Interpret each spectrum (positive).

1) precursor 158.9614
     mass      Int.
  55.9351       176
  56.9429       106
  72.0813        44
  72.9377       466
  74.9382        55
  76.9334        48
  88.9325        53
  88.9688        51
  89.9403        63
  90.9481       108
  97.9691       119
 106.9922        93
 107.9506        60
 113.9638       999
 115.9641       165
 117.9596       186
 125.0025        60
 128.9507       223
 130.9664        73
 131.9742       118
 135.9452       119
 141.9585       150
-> Likely inorganic or metal-containing ion. Estimated probability 0.80. Eluted at 7.0 min.

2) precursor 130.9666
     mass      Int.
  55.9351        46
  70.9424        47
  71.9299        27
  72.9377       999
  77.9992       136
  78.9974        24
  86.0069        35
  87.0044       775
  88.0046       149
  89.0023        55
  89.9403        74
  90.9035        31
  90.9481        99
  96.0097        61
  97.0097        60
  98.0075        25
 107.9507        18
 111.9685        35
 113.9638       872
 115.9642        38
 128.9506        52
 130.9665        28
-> Likely inorganic or metal-containing ion. Estimated probability 0.80. Eluted at 7.0 min.

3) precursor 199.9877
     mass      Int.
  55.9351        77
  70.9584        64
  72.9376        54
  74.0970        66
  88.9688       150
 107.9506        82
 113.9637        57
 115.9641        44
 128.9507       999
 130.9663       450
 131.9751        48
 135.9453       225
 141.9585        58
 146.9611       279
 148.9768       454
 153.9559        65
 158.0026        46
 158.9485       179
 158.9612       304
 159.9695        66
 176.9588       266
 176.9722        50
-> Likely inorganic or metal-containing ion. Estimated probability 0.80. Eluted at 7.0 min.

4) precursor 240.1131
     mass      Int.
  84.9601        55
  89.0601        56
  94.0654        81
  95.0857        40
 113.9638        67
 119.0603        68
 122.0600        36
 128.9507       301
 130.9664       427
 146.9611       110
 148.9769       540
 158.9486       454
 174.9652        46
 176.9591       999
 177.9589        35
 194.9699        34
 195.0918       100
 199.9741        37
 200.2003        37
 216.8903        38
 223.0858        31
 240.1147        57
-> Best ion formula, uncertain: C14H14N3O+. The call may need more than this one scan. Much of the strong signal is not assigned to this ion. Eluted at 7.0 min.

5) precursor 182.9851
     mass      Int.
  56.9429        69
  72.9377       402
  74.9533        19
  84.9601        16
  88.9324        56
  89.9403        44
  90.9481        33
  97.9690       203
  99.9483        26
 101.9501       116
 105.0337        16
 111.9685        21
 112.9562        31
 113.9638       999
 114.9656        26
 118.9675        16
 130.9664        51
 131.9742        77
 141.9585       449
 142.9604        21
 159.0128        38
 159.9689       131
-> Likely inorganic or metal-containing ion. Estimated probability 0.80. Eluted at 7.0 min.

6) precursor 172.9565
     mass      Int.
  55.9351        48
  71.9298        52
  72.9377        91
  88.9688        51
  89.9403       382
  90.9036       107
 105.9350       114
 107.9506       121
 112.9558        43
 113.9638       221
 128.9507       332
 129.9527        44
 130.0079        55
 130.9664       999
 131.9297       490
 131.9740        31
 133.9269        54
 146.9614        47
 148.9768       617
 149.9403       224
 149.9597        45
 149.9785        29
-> Likely inorganic or metal-containing ion. Estimated probability 0.80. Eluted at 7.0 min.

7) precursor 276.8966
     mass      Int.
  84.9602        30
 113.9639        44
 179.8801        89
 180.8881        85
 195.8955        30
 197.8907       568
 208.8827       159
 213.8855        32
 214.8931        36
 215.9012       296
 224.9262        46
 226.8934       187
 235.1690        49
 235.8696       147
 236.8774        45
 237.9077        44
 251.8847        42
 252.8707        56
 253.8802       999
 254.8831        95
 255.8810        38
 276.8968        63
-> Likely inorganic or metal-containing ion. Estimated probability 0.80. Eluted at 7.0 min.

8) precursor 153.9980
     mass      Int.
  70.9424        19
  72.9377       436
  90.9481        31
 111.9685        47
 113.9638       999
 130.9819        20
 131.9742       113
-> Likely inorganic or metal-containing ion. Estimated probability 0.80. Eluted at 7.0 min.

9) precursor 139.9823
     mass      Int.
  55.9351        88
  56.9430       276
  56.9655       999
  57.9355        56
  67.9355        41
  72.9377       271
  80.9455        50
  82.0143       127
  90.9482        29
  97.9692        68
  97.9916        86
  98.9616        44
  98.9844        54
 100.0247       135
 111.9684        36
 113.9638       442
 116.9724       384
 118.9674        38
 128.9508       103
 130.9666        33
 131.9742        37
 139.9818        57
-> Likely inorganic or metal-containing ion. Estimated probability 0.80. Eluted at 7.0 min.

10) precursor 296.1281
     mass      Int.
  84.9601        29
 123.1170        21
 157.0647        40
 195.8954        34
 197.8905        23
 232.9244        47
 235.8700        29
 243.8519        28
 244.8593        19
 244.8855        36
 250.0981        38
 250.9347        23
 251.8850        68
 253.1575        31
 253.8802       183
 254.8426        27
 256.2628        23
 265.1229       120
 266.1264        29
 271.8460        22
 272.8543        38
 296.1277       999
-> Best ion formula, uncertain: C18H18NO3+. Another ion of the same compound would help confirm this. Eluted at 7.1 min.

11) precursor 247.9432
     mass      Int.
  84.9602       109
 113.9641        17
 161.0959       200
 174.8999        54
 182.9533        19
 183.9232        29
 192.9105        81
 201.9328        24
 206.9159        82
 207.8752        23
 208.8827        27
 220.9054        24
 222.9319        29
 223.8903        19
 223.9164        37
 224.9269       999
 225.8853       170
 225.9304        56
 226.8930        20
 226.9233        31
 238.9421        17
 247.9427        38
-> Likely inorganic or metal-containing ion. Estimated probability 0.80. Eluted at 7.0 min.

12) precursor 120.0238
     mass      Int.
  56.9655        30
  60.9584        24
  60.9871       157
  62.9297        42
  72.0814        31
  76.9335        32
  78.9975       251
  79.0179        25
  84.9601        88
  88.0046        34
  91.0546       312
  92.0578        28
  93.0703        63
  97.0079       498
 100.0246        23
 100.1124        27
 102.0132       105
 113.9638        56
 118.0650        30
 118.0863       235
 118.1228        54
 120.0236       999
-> Losses from the precursor: H2O to 102.0132. Eluted at 7.0 min.

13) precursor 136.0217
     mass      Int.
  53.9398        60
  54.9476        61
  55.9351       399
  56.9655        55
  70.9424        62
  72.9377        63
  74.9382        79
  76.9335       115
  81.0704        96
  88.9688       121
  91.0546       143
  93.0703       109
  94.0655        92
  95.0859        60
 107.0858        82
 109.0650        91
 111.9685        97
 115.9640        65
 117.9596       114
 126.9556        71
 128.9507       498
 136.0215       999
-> Unknown. Eluted at 7.0 min.

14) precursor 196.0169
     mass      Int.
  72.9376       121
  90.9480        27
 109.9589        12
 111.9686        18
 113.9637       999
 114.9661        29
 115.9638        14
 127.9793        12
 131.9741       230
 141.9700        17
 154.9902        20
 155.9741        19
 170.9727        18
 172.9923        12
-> Likely inorganic or metal-containing ion. Estimated probability 0.80. Eluted at 7.0 min.

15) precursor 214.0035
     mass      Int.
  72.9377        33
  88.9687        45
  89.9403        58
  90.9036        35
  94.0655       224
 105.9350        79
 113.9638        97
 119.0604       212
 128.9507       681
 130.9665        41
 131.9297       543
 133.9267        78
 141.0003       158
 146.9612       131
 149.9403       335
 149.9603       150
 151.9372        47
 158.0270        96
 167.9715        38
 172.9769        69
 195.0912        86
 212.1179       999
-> Unknown. Eluted at 7.0 min.

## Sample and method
Source: Nelumbo nucifera
Acquired on: Q Exactive
Study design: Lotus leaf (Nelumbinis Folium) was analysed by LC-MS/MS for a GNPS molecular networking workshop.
Sample: method: Q Exactive; material: leaf
Dataset: Workshop molecular network
Tags: Lotus leaf (Nelumbinis Folium), GNPS
